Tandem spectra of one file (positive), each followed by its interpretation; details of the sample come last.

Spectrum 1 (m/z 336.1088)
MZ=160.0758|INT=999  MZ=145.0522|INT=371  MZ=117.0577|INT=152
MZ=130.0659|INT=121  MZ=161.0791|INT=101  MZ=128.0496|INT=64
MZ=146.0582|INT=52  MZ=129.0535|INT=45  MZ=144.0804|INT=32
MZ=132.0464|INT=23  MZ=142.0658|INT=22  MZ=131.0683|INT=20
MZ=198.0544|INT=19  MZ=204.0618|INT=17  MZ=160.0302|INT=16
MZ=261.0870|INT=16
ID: Tentatively COn1cc(CC2(O)C(=O)OC3C(O)COC32O)c2ccccc21 or a related isomer (C16H17NO7, [M+H]+). Estimated probability 0.53. Elutes at 256 s.
Annotated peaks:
  117.0577 = C8H7N+•
  128.0496 = C9H6N+
  130.0659 = C9H8N+
  145.0522 = C9H7NO+•
  160.0758 = C10H10NO+
Possible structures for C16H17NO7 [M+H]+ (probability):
  COn1cc(CC2(O)C(=O)OC3C(O)COC32O)c2ccccc21 53%
  none of these 47%

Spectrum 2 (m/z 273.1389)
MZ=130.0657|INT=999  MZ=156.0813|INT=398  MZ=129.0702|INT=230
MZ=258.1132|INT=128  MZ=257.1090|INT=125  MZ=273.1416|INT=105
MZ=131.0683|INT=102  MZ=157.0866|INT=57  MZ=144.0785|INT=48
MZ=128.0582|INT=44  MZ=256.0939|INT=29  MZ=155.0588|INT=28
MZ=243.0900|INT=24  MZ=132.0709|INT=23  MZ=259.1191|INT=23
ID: C19H17N2+; most likely C19H16N2 as [M+H]+. No structure assigned. Estimated probability 0.73. Elutes at 268 s.
Annotated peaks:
  129.0702 = C10H9+
  130.0657 = C9H8N+
  156.0813 = C11H10N+
  257.1090 = C18H13N2+ loss of CH4
  273.1416 = C19H17N2+ precursor
Possible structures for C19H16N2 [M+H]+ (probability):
  CC=C(c1c[nH]c2ccccc12)c1c[nH]c2ccccc12 (in silico) 7%
  CC(=Cc1c[nH]c2ccccc12)c1c[nH]c2ccccc12 (in silico) 3%
  none of these 90%

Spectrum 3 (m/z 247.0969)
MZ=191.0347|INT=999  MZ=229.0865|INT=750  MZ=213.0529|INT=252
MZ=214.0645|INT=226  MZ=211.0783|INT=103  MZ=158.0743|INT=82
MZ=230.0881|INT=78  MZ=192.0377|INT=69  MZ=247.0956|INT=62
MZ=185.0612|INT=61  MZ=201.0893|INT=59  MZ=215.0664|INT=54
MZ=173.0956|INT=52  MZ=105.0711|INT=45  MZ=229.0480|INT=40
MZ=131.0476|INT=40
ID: Tentative composition C14H15O4+. This ion alone may not settle the call. Estimated probability 0.66. Elutes at 277 s.
Annotated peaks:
  105.0711 = C8H9+
  185.0612 = C12H9O2+ loss of C2H6O2
  191.0347 = C10H7O4+ loss of C4H8
  229.0865 = C14H13O3+ loss of H2O
  247.0956 = C14H15O4+ precursor

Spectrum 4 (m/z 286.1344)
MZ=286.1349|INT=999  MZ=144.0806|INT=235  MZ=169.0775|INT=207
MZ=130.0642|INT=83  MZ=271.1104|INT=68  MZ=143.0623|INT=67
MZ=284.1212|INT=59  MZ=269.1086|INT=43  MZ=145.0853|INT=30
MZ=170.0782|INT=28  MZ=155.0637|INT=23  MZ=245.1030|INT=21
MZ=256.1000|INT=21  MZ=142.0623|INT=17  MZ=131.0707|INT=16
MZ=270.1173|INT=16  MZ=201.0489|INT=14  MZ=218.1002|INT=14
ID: Mass differences fit NH3 to 269.1086. Low-mass fragments fit 144.0806 C10H10N+. Elutes at 279 s.

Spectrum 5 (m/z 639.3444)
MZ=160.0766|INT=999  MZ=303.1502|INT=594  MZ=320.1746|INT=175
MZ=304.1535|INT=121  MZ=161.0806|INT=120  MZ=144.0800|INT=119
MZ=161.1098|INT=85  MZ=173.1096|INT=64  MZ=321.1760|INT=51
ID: Tentative composition C40H43N6O2+. This ion alone may not settle the call. Estimated probability 0.61. Elutes at 283 s.
Annotated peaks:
  160.0766 = C10H10NO+
  303.1502 = C20H19N2O+
  320.1746 = C18H20N6+•

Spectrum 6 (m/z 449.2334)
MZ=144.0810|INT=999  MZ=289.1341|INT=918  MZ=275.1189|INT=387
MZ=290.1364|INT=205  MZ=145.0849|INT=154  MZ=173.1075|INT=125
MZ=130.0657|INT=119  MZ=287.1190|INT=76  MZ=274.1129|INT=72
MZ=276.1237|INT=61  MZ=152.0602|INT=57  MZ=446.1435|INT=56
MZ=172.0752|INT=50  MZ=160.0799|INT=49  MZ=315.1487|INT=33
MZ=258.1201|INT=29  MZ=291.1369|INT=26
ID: Low-mass fragments fit 173.1075 C11H13N2+, 144.0810 C10H10N+, 130.0657 C9H8N+. Elutes at 330 s.

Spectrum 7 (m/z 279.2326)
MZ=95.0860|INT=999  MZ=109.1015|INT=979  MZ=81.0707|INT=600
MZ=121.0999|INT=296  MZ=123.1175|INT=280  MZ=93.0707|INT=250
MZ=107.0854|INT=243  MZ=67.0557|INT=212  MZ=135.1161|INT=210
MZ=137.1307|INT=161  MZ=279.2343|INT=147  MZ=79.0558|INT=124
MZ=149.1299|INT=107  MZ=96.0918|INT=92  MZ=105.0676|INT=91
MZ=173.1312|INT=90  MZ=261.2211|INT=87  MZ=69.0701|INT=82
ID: Likely the lipid FA 18:3 (C18H30O2, [M+H]+). Estimated probability 0.81. Elutes at 366 s.
Annotated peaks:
  69.0701 = C5H9+
  81.0707 = C6H9+
  93.0707 = C7H9+
  95.0860 = C7H11+
  107.0854 = C8H11+
  109.1015 = C8H13+
  123.1175 = C9H15+
  261.2211 = C18H29O+ loss of H2O
  279.2343 = C18H31O2+ precursor

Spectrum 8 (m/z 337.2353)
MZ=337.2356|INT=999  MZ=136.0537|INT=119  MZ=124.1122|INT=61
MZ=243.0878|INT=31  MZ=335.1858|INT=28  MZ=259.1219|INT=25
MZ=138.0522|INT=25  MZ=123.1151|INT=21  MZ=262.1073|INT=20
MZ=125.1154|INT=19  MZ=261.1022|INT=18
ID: The ion is C18H34NaO4+. This ion alone may not settle the call. Elutes at 366 s.

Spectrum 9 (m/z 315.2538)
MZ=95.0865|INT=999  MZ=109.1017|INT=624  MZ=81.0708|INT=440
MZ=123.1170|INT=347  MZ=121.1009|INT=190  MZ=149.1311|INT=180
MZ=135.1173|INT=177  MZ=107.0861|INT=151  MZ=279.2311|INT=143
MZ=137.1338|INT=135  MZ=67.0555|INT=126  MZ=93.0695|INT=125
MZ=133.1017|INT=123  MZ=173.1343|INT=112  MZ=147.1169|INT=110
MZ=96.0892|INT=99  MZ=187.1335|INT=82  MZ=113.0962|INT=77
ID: C18H35O4+; most likely C18H34O4 as [M+H]+. No structure assigned. Estimated probability 0.86. Elutes at 367 s.
Annotated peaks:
  81.0708 = C6H9+
  93.0695 = C7H9+
  95.0865 = C7H11+
  107.0861 = C8H11+
  109.1017 = C8H13+
  113.0962 = C7H13O+
  121.1009 = C9H13+
  123.1170 = C9H15+
  133.1017 = C10H13+
  135.1173 = C10H15+
  137.1338 = C10H17+
  147.1169 = C11H15+
  187.1335 = C10H19O3+
Possible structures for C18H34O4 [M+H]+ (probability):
  18-hydroxy-(9,10)-epoxy-octadecanoate, O=C(O)CCCCCCCC1OC1CCCCCCCCO 11%
  none of these 89%

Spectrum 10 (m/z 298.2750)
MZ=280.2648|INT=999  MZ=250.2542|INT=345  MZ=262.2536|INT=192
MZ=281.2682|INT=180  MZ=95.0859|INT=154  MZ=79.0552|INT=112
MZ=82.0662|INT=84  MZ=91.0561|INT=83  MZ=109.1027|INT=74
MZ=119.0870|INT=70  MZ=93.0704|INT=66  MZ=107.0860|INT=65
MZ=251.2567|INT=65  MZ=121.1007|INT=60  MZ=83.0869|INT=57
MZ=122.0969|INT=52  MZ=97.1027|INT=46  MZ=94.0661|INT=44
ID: Tentatively the lipid SPB 18:2;O2 (C18H35NO2, [M+H]+). Estimated probability 0.59. Elutes at 386 s.
Annotated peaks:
  79.0552 = C6H7+
  82.0662 = C5H8N+
  93.0704 = C7H9+
  94.0661 = C6H8N+
  95.0859 = C7H11+
  107.0860 = C8H11+
  121.1007 = C9H13+
  122.0969 = C8H12N+
  250.2542 = C17H32N+ loss of CH4O2
  262.2536 = C18H32N+ loss of 2 H2O
  280.2648 = C18H34NO+ loss of H2O

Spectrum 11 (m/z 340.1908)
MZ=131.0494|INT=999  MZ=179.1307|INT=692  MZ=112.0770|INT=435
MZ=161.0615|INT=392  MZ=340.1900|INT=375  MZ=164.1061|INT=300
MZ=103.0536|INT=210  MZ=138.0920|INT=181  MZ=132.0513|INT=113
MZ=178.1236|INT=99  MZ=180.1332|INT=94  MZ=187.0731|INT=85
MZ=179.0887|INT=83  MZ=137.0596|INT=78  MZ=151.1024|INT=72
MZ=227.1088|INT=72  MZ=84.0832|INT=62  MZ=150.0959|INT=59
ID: The ion is C21H26NO3+. Likely class: Benzodioxoles. A better scan would help confirm this. Estimated probability 0.90. Elutes at 422 s.
Annotated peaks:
  103.0536 = C8H7+
  112.0770 = C6H10NO+
  131.0494 = C9H7O+
  137.0596 = C8H9O2+
  138.0920 = C8H12NO+
  178.1236 = C11H16NO+
  179.1307 = C11H17NO+•
  340.1900 = C21H26NO3+ precursor

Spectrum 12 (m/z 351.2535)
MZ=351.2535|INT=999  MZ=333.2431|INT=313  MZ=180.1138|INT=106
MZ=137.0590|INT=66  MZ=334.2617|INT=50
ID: Tentative composition C21H35O4+. Estimated probability 0.78. Elutes at 476 s.
Annotated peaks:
  333.2431 = C21H33O3+ loss of H2O
  351.2535 = C21H35O4+ precursor

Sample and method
Source given for the study: food metagenome
Acquired on: maXis
Study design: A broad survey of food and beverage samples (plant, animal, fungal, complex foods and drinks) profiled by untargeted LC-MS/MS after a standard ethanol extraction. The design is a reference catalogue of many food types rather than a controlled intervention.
Food category: food_source_plant
Setting: solid material, frozen
Material: Sauerkraut_canned_low_sodium
Method: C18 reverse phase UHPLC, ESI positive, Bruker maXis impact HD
Extract: ethanol-water (19:1)
Data set: GFOP - Food - Beverage - Data set 1
